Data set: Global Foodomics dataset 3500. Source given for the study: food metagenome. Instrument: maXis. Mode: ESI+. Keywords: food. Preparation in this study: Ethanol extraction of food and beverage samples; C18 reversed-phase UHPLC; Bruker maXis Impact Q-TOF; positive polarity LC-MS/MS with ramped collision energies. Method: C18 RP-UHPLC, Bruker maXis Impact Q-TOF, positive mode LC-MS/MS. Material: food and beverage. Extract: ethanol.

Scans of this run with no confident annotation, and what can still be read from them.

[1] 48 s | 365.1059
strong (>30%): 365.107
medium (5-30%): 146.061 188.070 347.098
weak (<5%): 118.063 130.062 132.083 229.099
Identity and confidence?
Tentative composition C12H22NaO11+. A better scan would help confirm this.

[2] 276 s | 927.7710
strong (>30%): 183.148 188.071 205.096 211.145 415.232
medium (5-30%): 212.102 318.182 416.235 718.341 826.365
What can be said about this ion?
Not annotated.

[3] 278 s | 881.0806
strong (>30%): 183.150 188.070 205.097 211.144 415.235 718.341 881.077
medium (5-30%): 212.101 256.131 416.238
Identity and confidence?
No annotation.

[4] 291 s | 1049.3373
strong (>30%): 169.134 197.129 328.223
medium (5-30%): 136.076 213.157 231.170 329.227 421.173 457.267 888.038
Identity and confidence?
Small ions: 169.134 C9H17N2O+.

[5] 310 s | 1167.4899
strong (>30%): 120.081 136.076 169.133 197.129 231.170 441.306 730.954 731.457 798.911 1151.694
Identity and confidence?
Small ions: 136.076 C8H10NO+, 120.081 C8H10N+. Possible markers: 136.076 (tyrosine immonium), 120.081 (phenylalanine immonium).

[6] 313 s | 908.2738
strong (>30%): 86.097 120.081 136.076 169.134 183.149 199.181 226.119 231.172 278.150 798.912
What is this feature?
Small ions: 169.134 C9H17N2O+, 136.076 C8H10NO+, 120.081 C8H10N+, 86.097 C5H12N+. Possible markers: 136.076 (tyrosine immonium), 120.081 (phenylalanine immonium), 86.097 (leucine or isoleucine immonium).

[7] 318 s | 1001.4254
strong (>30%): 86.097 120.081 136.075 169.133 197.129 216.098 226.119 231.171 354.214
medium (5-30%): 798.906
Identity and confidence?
Small ions: 120.081 C8H10N+, 86.097 C5H12N+. Possible markers: 120.081 (phenylalanine immonium), 86.097 (leucine or isoleucine immonium).

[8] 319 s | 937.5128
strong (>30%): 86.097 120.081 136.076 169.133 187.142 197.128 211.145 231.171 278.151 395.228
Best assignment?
Small ions: 136.076 C8H10NO+, 120.081 C8H10N+, 86.097 C5H12N+. Possible markers: 136.076 (tyrosine immonium), 120.081 (phenylalanine immonium), 86.097 (leucine or isoleucine immonium).

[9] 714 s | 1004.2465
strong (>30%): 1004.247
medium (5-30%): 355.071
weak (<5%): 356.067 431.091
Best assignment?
Likely siloxane background ion. A better scan would help confirm this. Confidence 0.93.
